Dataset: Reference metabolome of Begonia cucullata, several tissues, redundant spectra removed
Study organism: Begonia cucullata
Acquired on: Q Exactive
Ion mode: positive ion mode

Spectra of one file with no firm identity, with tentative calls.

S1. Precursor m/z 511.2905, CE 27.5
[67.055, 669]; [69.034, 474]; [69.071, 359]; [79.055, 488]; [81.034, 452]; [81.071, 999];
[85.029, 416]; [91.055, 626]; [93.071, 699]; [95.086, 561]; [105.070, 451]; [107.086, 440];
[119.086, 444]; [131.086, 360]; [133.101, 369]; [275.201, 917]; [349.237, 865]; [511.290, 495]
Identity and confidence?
Ion formula probably C27H43O9+. Confidence 0.81.
Peak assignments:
511.290: C27H43O9+ precursor
349.237: C21H33O4+
275.201: C18H27O2+
133.101: C10H13+
131.086: C10H11+
119.086: C9H11+
107.086: C8H11+
105.070: C8H9+
95.086: C7H11+
93.071: C7H9+
91.055: C7H7+
85.029: C4H5O2+
81.071: C6H9+
81.034: C5H5O+
79.055: C6H7+
69.071: C5H9+
69.034: C4H5O+
67.055: C5H7+

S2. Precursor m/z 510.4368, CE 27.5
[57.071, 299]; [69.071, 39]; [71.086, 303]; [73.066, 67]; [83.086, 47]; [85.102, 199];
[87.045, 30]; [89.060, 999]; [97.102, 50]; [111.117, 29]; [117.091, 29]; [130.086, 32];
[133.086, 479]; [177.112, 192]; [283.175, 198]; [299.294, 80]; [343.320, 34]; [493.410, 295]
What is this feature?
[M+NH4]+ of C27H56O7; a weak lead is CCCCCCCCCCCCCCCOCCOCCOCCOCCOCCOCCO or something close to it. Class: Organooxygen compounds. Confidence 0.56.
Peak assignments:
493.410: C27H57O7+ loss of NH3
283.175: C12H27O7+
97.102: C7H13+
85.102: C6H13+
83.086: C6H11+
73.066: C4H9O+
71.086: C5H11+
57.071: C4H9+
Possible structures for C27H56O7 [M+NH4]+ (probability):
CCCCCCCCCCCCCCCOCCOCCOCCOCCOCCOCCO, p=0.56
other, p=0.44

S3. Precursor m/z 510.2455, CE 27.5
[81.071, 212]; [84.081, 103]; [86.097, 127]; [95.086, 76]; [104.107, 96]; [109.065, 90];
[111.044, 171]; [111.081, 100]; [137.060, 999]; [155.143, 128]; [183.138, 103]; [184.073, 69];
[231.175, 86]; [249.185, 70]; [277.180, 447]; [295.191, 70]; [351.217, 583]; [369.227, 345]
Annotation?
Losses from the precursor: C2H8NO4P to 369.227. Candidate ion formulas, none certain: C22H41NO10P+, score 0.57. If C22H41NO10P+: fragment formulas: 369.227 C20H33O6+, 351.217 C20H31O5+, 295.191 C17H27O4+, 277.180 C17H25O3+, 249.185 C16H25O2+, 231.175 C16H23O+, 184.073 C5H15NO4P+, 183.138 C11H19O2+, 155.143 C10H19O+, 137.060 C8H9O2+, 111.081 C7H11O+, 111.044 C6H7O2+, 109.065 C7H9O+, 104.107 C5H14NO+, 95.086 C7H11+, 86.097 C5H12N+, 84.081 C5H10N+, 81.071 C6H9+.

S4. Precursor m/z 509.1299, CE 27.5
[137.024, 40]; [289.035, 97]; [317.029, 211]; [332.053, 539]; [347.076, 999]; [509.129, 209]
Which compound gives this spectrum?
[M+H]+ of C23H24O13; a weak lead is COc1cc(-c2oc3c(OC)c(OC4OC(CO)C(O)C(O)C4O)cc(O)c3c(=O)c2O)ccc1O or something close to it. Confidence 0.51.
Peak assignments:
509.129: C23H25O13+ precursor
347.076: C17H15O8+
332.053: C16H12O8+•
317.029: C15H9O8+
289.035: C14H9O7+
137.024: C7H5O3+

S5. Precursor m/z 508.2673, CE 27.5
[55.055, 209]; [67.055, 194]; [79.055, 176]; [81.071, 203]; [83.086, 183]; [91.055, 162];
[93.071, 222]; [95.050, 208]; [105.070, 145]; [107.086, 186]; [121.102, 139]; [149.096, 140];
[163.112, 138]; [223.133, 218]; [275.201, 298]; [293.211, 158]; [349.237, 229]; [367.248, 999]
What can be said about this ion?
Losses from the precursor: C2H8NO4P to 367.248. By mass alone: 163.112 C11H15O+, 149.096 C10H13O+, 121.102 C9H13+, 107.086 C8H11+, 105.070 C8H9+, 95.050 C6H7O+, 93.071 C7H9+, 91.055 C7H7+, 81.071 C6H9+, 79.055 C6H7+. Candidate ion formulas, none certain: C23H43NO9P+, score 0.20.

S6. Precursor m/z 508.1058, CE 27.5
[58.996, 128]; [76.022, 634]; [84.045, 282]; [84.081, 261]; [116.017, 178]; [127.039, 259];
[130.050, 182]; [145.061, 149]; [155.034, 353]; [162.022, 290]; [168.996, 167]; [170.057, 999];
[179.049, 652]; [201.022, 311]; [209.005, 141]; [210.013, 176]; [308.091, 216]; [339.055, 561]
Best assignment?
By mass alone: 145.061 C5H9N2O3+, 130.050 C5H8NO3+, 127.039 C6H7O3+, 84.081 C5H10N+, 84.045 C4H6NO+.

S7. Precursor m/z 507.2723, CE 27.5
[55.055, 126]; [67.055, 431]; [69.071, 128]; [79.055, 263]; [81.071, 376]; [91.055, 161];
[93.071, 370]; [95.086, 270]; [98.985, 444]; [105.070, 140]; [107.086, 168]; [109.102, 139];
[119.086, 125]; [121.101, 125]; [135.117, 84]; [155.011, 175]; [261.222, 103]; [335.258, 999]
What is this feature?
Probably LPG 18:3, C24H43O9P, as [M+H]+. Confidence 0.90.
Peak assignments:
335.258: C21H35O3+
261.222: C18H29O+
155.011: C3H8O5P+
135.117: C10H15+
121.101: C9H13+
119.086: C9H11+
109.102: C8H13+
107.086: C8H11+
105.070: C8H9+
98.985: H4O4P+
95.086: C7H11+
93.071: C7H9+
91.055: C7H7+
81.071: C6H9+
79.055: C6H7+
69.071: C5H9+
67.055: C5H7+
55.055: C4H7+

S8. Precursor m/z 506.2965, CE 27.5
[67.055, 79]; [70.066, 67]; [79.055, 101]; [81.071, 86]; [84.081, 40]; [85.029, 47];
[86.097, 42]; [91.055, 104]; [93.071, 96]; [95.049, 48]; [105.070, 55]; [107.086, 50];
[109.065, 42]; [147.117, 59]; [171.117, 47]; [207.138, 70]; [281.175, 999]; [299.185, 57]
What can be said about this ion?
Candidate ion formulas, none certain: C24H44NO10+, score 0.67. If C24H44NO10+: peaks explained: 281.175 C16H25O4+, 207.138 C13H19O2+, 171.117 C13H15+, 147.117 C11H15+, 109.065 C7H9O+, 107.086 C8H11+, 105.070 C8H9+, 95.049 C6H7O+, 93.071 C7H9+, 91.055 C7H7+, 85.029 C4H5O2+, 81.071 C6H9+, 79.055 C6H7+, 67.055 C5H7+.

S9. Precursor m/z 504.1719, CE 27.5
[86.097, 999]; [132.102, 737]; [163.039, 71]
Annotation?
By mass alone: 132.102 C6H14NO2+, 86.097 C5H12N+. Candidate ion formulas, none certain: C21H30NO13+, score 0.89.

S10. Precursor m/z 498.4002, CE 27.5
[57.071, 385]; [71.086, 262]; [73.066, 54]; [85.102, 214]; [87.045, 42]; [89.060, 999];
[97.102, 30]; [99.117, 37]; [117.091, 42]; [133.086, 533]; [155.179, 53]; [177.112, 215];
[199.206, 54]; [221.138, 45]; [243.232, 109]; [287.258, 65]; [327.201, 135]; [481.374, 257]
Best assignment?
[M+NH4]+ of C25H52O8; a weak lead is CCCCCCCCCCCOCCOCCOCCOCCOCCOCCOCCO or something close to it. Class: Organooxygen compounds. Confidence 0.52.
Peak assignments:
481.374: C25H53O8+ loss of NH3
327.201: C14H31O8+
243.232: C15H31O2+
221.138: C10H21O5+
199.206: C13H27O+
177.112: C8H17O4+
155.179: C11H23+
133.086: C6H13O3+
117.091: C6H13O2+
89.060: C4H9O2+
87.045: C4H7O2+
85.102: C6H13+
73.066: C4H9O+
71.086: C5H11+
57.071: C4H9+
Possible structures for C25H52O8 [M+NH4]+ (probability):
CCCCCCCCCCOCC(C)OCCOCCOCCOCCOCCOCCO, p=0.30
CCCCCCCCCCCOCCOCCOCCOCCOCCOCCOCCO, p=0.12
other, p=0.58

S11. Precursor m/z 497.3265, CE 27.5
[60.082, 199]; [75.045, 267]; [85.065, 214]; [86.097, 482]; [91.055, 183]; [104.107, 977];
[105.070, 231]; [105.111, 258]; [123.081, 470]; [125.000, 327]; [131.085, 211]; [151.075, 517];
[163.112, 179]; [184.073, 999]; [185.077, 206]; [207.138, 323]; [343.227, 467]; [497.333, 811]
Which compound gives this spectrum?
By mass alone: 163.112 C11H15O+, 131.085 C10H11+, 123.081 C8H11O+, 105.070 C8H9+, 104.107 C5H14NO+, 91.055 C7H7+, 86.097 C5H12N+, 85.065 C5H9O+.

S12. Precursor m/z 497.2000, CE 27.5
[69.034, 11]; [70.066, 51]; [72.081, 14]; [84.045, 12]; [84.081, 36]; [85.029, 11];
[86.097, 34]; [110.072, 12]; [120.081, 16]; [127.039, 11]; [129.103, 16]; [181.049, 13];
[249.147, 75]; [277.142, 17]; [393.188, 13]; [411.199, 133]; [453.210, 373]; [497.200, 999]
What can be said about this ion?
Losses from the precursor: CO2 to 453.210. By mass alone: 84.081 C5H10N+.

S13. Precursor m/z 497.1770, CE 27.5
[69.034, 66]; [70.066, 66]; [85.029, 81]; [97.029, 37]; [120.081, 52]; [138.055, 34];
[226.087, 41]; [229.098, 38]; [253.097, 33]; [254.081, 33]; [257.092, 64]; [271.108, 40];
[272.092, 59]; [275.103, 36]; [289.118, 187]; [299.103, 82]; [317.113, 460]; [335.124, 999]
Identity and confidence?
Ion formula probably C22H29N2O11+. Confidence 0.59.
Peak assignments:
335.124: C16H19N2O6+
317.113: C16H17N2O5+
299.103: C16H15N2O4+
289.118: C15H17N2O4+
272.092: C15H14NO4+
271.108: C15H15N2O3+
257.092: C14H13N2O3+
226.087: C14H12NO2+
120.081: C8H10N+
85.029: C4H5O2+
70.066: C4H8N+
69.034: C4H5O+

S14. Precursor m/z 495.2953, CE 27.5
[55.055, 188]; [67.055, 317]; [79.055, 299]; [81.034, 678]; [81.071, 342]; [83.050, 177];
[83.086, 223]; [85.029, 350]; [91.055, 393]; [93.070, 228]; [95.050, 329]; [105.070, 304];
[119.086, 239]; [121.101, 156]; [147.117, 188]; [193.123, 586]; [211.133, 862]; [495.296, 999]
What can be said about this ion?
Ion formula probably C27H43O8+. Confidence 0.83.
Peak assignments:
495.296: C27H43O8+ precursor
211.133: C12H19O3+
193.123: C12H17O2+
147.117: C11H15+
121.101: C9H13+
119.086: C9H11+
105.070: C8H9+
95.050: C6H7O+
93.070: C7H9+
91.055: C7H7+
85.029: C4H5O2+
83.086: C6H11+
83.050: C5H7O+
81.071: C6H9+
81.034: C5H5O+
79.055: C6H7+
67.055: C5H7+
55.055: C4H7+

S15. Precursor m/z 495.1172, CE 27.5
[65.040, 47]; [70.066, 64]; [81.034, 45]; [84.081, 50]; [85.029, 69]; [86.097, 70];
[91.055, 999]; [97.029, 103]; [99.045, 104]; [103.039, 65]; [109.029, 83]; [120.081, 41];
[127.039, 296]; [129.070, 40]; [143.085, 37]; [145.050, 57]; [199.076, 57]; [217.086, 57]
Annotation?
Ion formula probably C19H27O13S+. Confidence 0.59.
Peak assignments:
217.086: C13H13O3+
199.076: C13H11O2+
145.050: C6H9O4+
129.070: C10H9+
127.039: C6H7O3+
109.029: C6H5O2+
103.039: C4H7O3+
99.045: C5H7O2+
97.029: C5H5O2+
91.055: C7H7+
85.029: C4H5O2+
81.034: C5H5O+
65.040: C5H5+

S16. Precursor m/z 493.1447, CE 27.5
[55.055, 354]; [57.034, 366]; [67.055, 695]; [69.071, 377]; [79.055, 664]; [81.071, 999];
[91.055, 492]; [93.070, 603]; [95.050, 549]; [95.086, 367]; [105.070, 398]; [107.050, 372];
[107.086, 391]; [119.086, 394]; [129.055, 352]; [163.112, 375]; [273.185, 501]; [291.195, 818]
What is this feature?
By mass alone: 163.112 C11H15O+, 129.055 C6H9O3+, 119.086 C9H11+, 107.086 C8H11+, 107.050 C7H7O+, 105.070 C8H9+, 95.086 C7H11+, 95.050 C6H7O+, 93.070 C7H9+, 91.055 C7H7+, 81.071 C6H9+, 79.055 C6H7+.

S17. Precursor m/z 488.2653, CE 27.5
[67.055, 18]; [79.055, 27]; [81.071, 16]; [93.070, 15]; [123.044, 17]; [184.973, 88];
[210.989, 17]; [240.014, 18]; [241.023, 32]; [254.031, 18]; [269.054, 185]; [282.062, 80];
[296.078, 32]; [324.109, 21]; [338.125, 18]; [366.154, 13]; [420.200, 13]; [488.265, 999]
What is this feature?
By mass alone: 123.044 C7H7O2+, 93.070 C7H9+. Candidate ion formulas, none certain: C27H38NO7+, score 0.34.

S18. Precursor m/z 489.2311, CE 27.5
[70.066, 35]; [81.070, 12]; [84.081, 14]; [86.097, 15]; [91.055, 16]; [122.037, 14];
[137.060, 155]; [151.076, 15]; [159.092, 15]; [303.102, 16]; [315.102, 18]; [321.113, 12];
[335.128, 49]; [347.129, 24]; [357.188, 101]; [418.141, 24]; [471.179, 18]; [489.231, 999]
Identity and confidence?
By mass alone: 159.092 C10H11N2+, 91.055 C7H7+, 86.097 C5H12N+, 84.081 C5H10N+, 81.070 C6H9+.

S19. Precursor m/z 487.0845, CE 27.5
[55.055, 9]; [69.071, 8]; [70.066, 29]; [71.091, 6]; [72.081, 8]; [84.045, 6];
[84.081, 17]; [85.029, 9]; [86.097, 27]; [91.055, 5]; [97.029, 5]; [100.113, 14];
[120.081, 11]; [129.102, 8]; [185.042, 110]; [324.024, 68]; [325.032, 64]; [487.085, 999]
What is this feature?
Losses from the precursor: C6H10O5 to 325.032. By mass alone: 129.102 C6H13N2O+, 120.081 C8H10N+, 100.113 C6H14N+, 86.097 C5H12N+, 85.029 C4H5O2+, 84.081 C5H10N+, 84.045 C4H6NO+, 72.081 C4H10N+.

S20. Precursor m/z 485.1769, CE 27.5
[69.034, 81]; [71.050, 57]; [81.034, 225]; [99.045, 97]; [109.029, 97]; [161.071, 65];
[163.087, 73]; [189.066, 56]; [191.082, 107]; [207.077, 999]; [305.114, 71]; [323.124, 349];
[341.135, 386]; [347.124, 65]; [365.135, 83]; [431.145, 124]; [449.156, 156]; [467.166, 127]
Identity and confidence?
C21H29N2O11+; most likely C21H28N2O11 as [M+H]+. No structure assigned. Confidence 0.76.
Peak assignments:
467.166: C21H27N2O10+ loss of H2O
449.156: C21H25N2O9+ loss of 2 H2O
431.145: C21H23N2O8+ loss of 3 H2O
365.135: C17H21N2O7+
347.124: C17H19N2O6+
341.135: C15H21N2O7+
323.124: C15H19N2O6+
305.114: C15H17N2O5+
207.077: C10H11N2O3+
191.082: C10H11N2O2+
189.066: C10H9N2O2+
163.087: C9H11N2O+
161.071: C9H9N2O+
109.029: C6H5O2+
99.045: C5H7O2+
81.034: C5H5O+
71.050: C4H7O+
69.034: C4H5O+

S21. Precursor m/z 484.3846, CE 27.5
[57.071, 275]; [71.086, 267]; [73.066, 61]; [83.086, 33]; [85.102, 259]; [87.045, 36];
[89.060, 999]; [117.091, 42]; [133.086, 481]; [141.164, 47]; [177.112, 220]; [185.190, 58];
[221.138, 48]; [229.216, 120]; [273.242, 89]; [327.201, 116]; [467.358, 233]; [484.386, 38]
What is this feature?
[M+NH4]+ of C24H50O8; a weak lead is CCCCCCCCCCOCCOCCOCCOCCOCCOCCOCCO or something close to it. Class: Organooxygen compounds. Confidence 0.68.
Peak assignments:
484.386: C24H54NO8+ precursor
467.358: C24H51O8+ loss of NH3
327.201: C14H31O8+
229.216: C14H29O2+
221.138: C10H21O5+
185.190: C12H25O+
177.112: C8H17O4+
141.164: C10H21+
133.086: C6H13O3+
117.091: C6H13O2+
89.060: C4H9O2+
85.102: C6H13+
73.066: C4H9O+
71.086: C5H11+
57.071: C4H9+
Possible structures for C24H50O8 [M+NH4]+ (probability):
CCCCCCCCCCOCCOCCOCCOCCOCCOCCOCCO, p=0.68
other, p=0.32

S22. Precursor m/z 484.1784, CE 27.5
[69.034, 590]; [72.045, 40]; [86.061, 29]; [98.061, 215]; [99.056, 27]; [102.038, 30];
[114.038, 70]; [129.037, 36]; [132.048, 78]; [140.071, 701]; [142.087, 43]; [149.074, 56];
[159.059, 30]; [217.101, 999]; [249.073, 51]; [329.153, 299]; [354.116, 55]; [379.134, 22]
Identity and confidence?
By mass alone: 140.071 C7H10NO2+, 98.061 C5H8NO+.

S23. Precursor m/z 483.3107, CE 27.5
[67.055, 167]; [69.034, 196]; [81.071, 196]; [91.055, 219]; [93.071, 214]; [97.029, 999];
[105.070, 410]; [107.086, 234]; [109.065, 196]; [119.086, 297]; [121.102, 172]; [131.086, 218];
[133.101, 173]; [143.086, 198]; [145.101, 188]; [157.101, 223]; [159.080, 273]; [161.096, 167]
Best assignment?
Candidate ion formulas, none certain: C30H43O5+, score 0.88. If C30H43O5+: main product ions: 161.096 C11H13O+, 159.080 C11H11O+, 157.101 C12H13+, 145.101 C11H13+, 143.086 C11H11+, 133.101 C10H13+, 131.086 C10H11+, 121.102 C9H13+, 119.086 C9H11+, 109.065 C7H9O+, 107.086 C8H11+, 105.070 C8H9+, 97.029 C5H5O2+, 93.071 C7H9+, 91.055 C7H7+, 81.071 C6H9+, 69.034 C4H5O+, 67.055 C5H7+.

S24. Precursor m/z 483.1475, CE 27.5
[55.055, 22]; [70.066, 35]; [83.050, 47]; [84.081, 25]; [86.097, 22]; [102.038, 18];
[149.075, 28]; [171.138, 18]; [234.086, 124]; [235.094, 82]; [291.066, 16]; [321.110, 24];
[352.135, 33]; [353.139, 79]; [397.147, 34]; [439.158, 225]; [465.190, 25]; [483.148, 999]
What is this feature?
Losses from the precursor: CO2 to 439.158, C3H2O3 to 397.147. By mass alone: 171.138 C10H19O2+, 86.097 C5H12N+, 84.081 C5H10N+, 83.050 C5H7O+.

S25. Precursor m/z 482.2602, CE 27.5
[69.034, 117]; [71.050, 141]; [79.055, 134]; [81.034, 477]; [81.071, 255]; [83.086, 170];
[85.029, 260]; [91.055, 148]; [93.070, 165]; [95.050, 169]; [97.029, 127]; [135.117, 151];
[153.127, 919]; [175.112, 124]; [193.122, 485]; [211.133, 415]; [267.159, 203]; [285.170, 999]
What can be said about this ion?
C21H40NO11+; most likely C21H36O11 as [M+NH4]+. No structure assigned. Confidence 0.81.
Peak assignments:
285.170: C15H25O5+
211.133: C12H19O3+
193.122: C12H17O2+
175.112: C12H15O+
153.127: C10H17O+
135.117: C10H15+
97.029: C5H5O2+
95.050: C6H7O+
93.070: C7H9+
91.055: C7H7+
85.029: C4H5O2+
83.086: C6H11+
81.071: C6H9+
81.034: C5H5O+
79.055: C6H7+
71.050: C4H7O+
69.034: C4H5O+
